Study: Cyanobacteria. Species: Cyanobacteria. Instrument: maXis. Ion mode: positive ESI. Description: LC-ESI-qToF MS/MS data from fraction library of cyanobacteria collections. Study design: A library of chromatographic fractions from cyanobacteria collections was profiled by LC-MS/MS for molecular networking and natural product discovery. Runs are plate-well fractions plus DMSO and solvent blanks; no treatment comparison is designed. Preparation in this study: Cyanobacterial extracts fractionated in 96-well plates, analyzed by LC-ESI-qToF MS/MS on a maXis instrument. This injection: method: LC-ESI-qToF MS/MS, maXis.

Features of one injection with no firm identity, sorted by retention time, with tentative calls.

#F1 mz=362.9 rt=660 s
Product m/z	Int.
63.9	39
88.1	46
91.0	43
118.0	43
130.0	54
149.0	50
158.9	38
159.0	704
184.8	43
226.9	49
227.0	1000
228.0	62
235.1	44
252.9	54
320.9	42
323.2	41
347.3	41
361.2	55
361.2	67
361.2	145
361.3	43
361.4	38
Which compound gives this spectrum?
Likely inorganic or metal-containing ion. (p = 0.80)

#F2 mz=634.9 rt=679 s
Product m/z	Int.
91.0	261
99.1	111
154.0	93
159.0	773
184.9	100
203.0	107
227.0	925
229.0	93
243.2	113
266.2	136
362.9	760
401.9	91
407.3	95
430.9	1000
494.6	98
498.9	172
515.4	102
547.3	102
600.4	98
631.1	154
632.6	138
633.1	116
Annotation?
Likely inorganic or metal-containing ion. (p = 0.80)

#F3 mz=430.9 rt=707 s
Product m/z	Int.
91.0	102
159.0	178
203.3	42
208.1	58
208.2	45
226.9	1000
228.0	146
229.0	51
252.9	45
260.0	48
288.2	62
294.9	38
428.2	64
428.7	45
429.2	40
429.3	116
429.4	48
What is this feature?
Likely inorganic or metal-containing ion. (p = 0.80)

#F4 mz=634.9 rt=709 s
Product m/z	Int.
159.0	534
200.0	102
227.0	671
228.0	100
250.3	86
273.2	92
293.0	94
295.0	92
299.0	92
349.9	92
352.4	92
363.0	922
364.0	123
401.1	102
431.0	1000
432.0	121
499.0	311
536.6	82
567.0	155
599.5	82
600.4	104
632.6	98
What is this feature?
Likely inorganic or metal-containing ion. A better scan would help confirm this. (p = 0.66)

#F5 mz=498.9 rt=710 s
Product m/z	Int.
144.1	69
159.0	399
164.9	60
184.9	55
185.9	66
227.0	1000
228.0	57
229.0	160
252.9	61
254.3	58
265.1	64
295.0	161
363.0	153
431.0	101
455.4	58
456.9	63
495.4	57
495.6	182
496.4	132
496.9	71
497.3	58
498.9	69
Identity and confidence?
Likely inorganic or metal-containing ion. A better scan would help confirm this. (p = 0.63)

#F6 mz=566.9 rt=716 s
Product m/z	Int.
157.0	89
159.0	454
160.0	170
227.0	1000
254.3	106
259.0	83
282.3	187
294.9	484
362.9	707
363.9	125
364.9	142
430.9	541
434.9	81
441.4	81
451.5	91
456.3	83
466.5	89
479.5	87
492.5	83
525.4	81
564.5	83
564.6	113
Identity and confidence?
Likely inorganic or metal-containing ion. (p = 0.80)
